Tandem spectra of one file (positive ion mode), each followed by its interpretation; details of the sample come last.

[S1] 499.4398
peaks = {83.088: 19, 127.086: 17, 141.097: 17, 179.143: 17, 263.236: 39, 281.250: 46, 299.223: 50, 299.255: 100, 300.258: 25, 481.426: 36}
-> Formula candidates: C30H59O5+ (46% of fragment height); C29H59N2O4+ (52% of fragment height). The first would be C30H58O5 as [M+H]+. Under C30H59O5+: assigned ions: 481.426 C30H57O4+, 299.255 C18H35O3+, 299.223 C17H31O4+, 281.250 C18H33O2+, 263.236 C18H31O+, 179.143 C12H19O+. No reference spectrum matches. Retention time: 511 s.

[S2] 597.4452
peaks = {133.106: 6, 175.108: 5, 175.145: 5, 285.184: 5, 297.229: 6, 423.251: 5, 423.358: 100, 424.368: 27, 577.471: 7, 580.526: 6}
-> Formula candidates: C33H61N2O7+ (67% of fragment height). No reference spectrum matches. Retention time: 513 s.

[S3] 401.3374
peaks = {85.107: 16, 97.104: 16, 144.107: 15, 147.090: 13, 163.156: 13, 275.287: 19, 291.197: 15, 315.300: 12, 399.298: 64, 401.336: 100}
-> Low-mass fragments fit 163.156 C6H19N4O+. Formula: undetermined. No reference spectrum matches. Retention time: 514 s.

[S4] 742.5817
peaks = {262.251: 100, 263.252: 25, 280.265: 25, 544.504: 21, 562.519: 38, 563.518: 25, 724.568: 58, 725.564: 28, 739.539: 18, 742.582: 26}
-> Ion C42H80NO9+, likely [M+H]+ of C42H79NO9; structure open. Confidence 0.87. Retention time: 536 s.
Peak formulas, by exact mass: 262.251 = C18H32N+; 280.265 = C18H34NO+; 544.504 = C36H66NO2+; 562.519 = C36H68NO3+; 563.518 = C40H67O+; 724.568 = C42H78NO8+; 725.564 = C42H77O9+; 742.582 = precursor

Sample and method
Source given for the study: environmental samples
Acquired on: maXis
Treatment: cadaver decomposition
Material: soil swab near human cadaver
Method: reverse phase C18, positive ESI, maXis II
Setting: semi-arid steppe facility
Data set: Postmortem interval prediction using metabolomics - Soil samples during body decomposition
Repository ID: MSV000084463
